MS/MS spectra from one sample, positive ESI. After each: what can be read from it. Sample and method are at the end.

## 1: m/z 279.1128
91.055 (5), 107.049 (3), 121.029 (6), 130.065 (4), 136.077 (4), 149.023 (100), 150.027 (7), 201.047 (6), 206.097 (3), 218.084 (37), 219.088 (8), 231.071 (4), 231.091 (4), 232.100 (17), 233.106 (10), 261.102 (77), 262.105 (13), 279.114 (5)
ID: Precursor loses H2O to 261.102, CH2O2 to 233.106. Fragments with one fitting formula: 91.055 C7H7+. Candidate ion formulas, none certain: C14H16FN2O3+, score 0.12. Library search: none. Retention 250 s.

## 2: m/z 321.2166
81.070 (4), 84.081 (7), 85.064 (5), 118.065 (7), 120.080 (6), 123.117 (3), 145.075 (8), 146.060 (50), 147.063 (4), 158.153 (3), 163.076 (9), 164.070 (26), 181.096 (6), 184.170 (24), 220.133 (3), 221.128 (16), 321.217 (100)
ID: Candidate ion formulas, none certain: C18H29N2O3+, score 0.83. If right, neutral C18H28N2O3, [M+H]+. Assuming C18H29N2O3+: assigned ions: 221.128 C12H17N2O2+, 220.133 C13H18NO2+, 184.170 C11H22NO+, 181.096 C9H13N2O2+, 164.070 C9H10NO2+, 158.153 C9H20NO+, 146.060 C9H8NO+, 145.075 C9H9N2+, 123.117 C9H15+, 120.080 C8H10N+, 118.065 C8H8N+, 85.064 C5H9O+, 84.081 C5H10N+, 81.070 C6H9+. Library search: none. Retention 300 s.

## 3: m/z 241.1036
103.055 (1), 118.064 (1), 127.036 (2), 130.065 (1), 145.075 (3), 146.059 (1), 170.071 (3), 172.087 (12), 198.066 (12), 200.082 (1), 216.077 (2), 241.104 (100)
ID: Fragments with one fitting formula: 145.075 C9H9N2+, 103.055 C8H7+. No formula scored well. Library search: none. Retention 313 s.

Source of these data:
Organism: Burkholderia cenocepacia
Instrument: impact II
Medium: M9 minimal medium
Strain: J2315
Extract: ethyl acetate
Method: positive mode, impact II
Dataset: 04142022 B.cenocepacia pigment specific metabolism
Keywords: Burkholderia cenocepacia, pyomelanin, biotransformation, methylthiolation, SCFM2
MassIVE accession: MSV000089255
